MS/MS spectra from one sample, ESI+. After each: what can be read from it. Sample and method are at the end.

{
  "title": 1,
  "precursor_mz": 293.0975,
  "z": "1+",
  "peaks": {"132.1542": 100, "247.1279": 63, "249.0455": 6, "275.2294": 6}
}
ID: Tentative composition C10H17N2O8+. Another ion of the same compound would help confirm this. Some main peaks are unassigned, so the spectrum may be mixed. Observed at 292 s.

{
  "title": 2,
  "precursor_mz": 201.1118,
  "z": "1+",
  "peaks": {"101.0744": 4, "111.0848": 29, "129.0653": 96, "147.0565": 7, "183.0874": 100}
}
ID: Tentative composition C10H17O4+. This scan alone may not settle the call. Some main peaks are unassigned, so the spectrum may be mixed. Observed at 294 s.

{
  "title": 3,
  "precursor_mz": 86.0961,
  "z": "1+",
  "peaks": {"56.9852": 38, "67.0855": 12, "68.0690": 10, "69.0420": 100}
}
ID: Tentative composition C5H12N+. This scan alone may not settle the call. Some main peaks are unassigned, so the spectrum may be mixed. Observed at 290 s.

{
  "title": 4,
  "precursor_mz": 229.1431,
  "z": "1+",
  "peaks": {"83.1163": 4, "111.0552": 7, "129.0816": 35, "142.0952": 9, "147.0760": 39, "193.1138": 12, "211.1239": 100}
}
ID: Tentative composition C12H21O4+. This scan alone may not settle the call. Some main peaks are unassigned, so the spectrum may be mixed. Observed at 291 s.

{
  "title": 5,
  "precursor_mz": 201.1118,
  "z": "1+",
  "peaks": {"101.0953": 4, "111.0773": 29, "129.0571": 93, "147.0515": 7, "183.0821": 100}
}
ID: Tentative composition C10H17O4+. This scan alone may not settle the call. Some main peaks are unassigned, so the spectrum may be mixed. Observed at 293 s.

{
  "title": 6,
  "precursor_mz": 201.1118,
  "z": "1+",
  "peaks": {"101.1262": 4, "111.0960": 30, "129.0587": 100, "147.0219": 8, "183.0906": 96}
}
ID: Tentative composition C10H17O4+. This scan alone may not settle the call. Some main peaks are unassigned, so the spectrum may be mixed. Observed at 290 s.

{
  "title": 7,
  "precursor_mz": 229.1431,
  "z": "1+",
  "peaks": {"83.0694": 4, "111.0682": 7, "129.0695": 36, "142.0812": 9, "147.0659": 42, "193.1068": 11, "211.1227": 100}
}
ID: Tentative composition C12H21O4+. This scan alone may not settle the call. Some main peaks are unassigned, so the spectrum may be mixed. Observed at 292 s.

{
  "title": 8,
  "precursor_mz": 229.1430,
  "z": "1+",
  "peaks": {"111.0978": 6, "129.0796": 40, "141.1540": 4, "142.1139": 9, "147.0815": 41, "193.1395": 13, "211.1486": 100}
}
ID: Tentative composition C12H21O4+. This scan alone may not settle the call. Some main peaks are unassigned, so the spectrum may be mixed. Observed at 289 s.

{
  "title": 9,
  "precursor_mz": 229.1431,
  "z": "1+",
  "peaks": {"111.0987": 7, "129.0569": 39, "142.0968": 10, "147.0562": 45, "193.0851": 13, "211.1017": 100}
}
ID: The ion is C12H21O4+. This scan alone may not settle the call. Some main peaks are unassigned, so the spectrum may be mixed. Observed at 290 s.

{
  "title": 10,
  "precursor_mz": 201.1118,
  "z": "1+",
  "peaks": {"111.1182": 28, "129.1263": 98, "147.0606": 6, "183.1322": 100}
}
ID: Tentative composition C10H17O4+. This scan alone may not settle the call. Observed at 291 s.

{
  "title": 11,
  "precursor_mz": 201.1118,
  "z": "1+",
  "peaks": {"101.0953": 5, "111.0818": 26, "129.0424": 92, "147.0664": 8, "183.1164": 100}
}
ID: Tentative composition C10H17O4+. This scan alone may not settle the call. Some main peaks are unassigned, so the spectrum may be mixed. Observed at 295 s.

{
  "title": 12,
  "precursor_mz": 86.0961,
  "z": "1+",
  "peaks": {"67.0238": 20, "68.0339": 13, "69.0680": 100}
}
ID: The ion is C5H12N+. This scan alone may not settle the call. Observed at 289 s.

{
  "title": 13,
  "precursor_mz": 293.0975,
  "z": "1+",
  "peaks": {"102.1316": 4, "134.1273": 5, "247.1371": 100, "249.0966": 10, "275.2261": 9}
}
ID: Tentative composition C10H17N2O8+. Another ion of the same compound would help confirm this. Some main peaks are unassigned, so the spectrum may be mixed. Observed at 293 s.

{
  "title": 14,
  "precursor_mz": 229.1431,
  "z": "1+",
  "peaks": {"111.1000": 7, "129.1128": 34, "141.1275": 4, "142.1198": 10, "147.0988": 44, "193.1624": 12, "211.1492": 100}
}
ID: Tentative composition C12H21O4+. This scan alone may not settle the call. Some main peaks are unassigned, so the spectrum may be mixed. Observed at 295 s.

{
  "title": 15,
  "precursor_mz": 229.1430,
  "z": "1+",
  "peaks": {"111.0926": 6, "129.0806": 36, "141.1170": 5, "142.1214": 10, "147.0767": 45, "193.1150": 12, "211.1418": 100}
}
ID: Tentative composition C12H21O4+. This scan alone may not settle the call. Some main peaks are unassigned, so the spectrum may be mixed. Observed at 294 s.

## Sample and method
Sample origin: Homo sapiens
MS platform: LTQ Orbitrap Velos (Thermo Scientific)
Study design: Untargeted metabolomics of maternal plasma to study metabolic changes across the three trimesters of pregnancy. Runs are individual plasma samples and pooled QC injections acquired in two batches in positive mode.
Sample: material: maternal plasma
Study: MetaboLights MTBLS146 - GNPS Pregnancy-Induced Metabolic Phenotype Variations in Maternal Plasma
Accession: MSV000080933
